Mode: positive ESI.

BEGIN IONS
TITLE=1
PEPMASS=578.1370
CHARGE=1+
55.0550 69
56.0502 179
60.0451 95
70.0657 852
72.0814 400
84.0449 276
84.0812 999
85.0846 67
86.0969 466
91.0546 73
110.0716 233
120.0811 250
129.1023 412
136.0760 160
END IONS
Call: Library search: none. No formula scored well. Fragments with one fitting formula: 120.0811 C8H10N+, 91.0546 C7H7+, 86.0969 C5H12N+, 84.0812 C5H10N+, 84.0449 C4H6NO+, 72.0814 C4H10N+, 70.0657 C4H8N+, 60.0451 C2H6NO+, 56.0502 C3H6N+, 55.0550 C4H7+. RT 364 s.

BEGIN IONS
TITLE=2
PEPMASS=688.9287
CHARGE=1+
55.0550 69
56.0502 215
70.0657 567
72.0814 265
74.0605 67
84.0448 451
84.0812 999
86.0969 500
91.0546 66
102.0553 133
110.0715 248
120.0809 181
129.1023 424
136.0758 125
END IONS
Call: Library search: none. No formula scored well. Fragments with one fitting formula: 120.0809 C8H10N+, 110.0715 C5H8N3+, 102.0553 C4H8NO2+, 91.0546 C7H7+, 86.0969 C5H12N+, 84.0812 C5H10N+, 84.0448 C4H6NO+, 74.0605 C3H8NO+, 72.0814 C4H10N+, 70.0657 C4H8N+, 56.0502 C3H6N+, 55.0550 C4H7+. RT 365 s.

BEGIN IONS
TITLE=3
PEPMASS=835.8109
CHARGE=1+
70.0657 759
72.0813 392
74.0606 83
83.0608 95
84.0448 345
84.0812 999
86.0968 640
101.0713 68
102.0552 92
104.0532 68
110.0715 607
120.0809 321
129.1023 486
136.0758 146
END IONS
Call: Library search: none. No formula scored well. Fragments with one fitting formula: 120.0809 C8H10N+, 110.0715 C5H8N3+, 102.0552 C4H8NO2+, 101.0713 C4H9N2O+, 86.0968 C5H12N+, 84.0812 C5H10N+, 84.0448 C4H6NO+, 83.0608 C4H7N2+, 74.0606 C3H8NO+, 72.0813 C4H10N+, 70.0657 C4H8N+. RT 366 s.

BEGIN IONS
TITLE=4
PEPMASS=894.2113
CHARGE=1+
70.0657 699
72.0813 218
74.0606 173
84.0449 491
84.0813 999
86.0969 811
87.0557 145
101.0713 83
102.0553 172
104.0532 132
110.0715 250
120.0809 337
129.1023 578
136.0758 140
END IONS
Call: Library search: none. No formula scored well. Fragments with one fitting formula: 120.0809 C8H10N+, 110.0715 C5H8N3+, 102.0553 C4H8NO2+, 101.0713 C4H9N2O+, 87.0557 C3H7N2O+, 86.0969 C5H12N+, 84.0813 C5H10N+, 84.0449 C4H6NO+, 74.0606 C3H8NO+, 72.0813 C4H10N+, 70.0657 C4H8N+. RT 367 s.

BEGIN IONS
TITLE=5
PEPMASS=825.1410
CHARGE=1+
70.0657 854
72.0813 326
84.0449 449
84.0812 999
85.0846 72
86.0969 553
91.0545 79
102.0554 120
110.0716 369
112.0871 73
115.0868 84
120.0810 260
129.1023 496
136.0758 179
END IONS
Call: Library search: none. No formula scored well. Fragments with one fitting formula: 120.0810 C8H10N+, 115.0868 C5H11N2O+, 112.0871 C5H10N3+, 102.0554 C4H8NO2+, 91.0545 C7H7+, 86.0969 C5H12N+, 84.0812 C5H10N+, 84.0449 C4H6NO+, 72.0813 C4H10N+, 70.0657 C4H8N+. RT 368 s.

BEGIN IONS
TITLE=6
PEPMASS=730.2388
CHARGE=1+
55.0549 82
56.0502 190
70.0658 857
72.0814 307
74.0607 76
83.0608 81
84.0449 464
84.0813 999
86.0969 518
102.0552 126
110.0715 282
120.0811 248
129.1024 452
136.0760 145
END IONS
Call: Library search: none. No formula scored well. Fragments with one fitting formula: 136.0760 C8H10NO+, 120.0811 C8H10N+, 110.0715 C5H8N3+, 102.0552 C4H8NO2+, 86.0969 C5H12N+, 84.0813 C5H10N+, 84.0449 C4H6NO+, 83.0608 C4H7N2+, 74.0607 C3H8NO+, 72.0814 C4H10N+, 70.0658 C4H8N+, 56.0502 C3H6N+, 55.0549 C4H7+. RT 368 s.

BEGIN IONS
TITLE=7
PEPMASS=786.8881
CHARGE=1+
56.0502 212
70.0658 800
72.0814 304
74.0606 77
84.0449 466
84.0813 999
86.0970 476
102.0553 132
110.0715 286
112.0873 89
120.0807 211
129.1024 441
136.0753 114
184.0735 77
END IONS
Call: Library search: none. No formula scored well. Fragments with one fitting formula: 120.0807 C8H10N+, 110.0715 C5H8N3+, 102.0553 C4H8NO2+, 86.0970 C5H12N+, 84.0813 C5H10N+, 84.0449 C4H6NO+, 74.0606 C3H8NO+, 72.0814 C4H10N+, 70.0658 C4H8N+, 56.0502 C3H6N+. RT 369 s.

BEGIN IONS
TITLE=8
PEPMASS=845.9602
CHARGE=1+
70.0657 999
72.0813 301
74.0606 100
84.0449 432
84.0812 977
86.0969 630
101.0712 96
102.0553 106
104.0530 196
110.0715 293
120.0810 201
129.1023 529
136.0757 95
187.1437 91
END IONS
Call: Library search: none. No formula scored well. Fragments with one fitting formula: 120.0810 C8H10N+, 110.0715 C5H8N3+, 102.0553 C4H8NO2+, 101.0712 C4H9N2O+, 86.0969 C5H12N+, 84.0812 C5H10N+, 84.0449 C4H6NO+, 74.0606 C3H8NO+, 72.0813 C4H10N+, 70.0657 C4H8N+. RT 371 s.

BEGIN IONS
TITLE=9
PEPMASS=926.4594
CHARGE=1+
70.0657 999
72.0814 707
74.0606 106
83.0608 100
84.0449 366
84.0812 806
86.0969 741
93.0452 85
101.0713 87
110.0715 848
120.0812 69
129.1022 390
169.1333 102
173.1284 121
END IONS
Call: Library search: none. No formula scored well. Fragments with one fitting formula: 120.0812 C8H10N+, 110.0715 C5H8N3+, 101.0713 C4H9N2O+, 93.0452 C5H5N2+, 86.0969 C5H12N+, 84.0812 C5H10N+, 84.0449 C4H6NO+, 83.0608 C4H7N2+, 74.0606 C3H8NO+, 72.0814 C4H10N+, 70.0657 C4H8N+. RT 372 s.

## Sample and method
Sample origin: Golden Syrian hamster
Mass spectrometer: Q Exactive Plus
Study design: Golden Syrian hamsters were infected with Leishmania donovani, some also given antibiotics (ABX), alongside naive controls. Liver, gut and spleen extracts were profiled by untargeted LC-MS to find metabolites perturbed by infection in each organ.
Health: infected with Leishmania donovani
Method: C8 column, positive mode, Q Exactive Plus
Treatment: no antibiotics
Material: gut
Project: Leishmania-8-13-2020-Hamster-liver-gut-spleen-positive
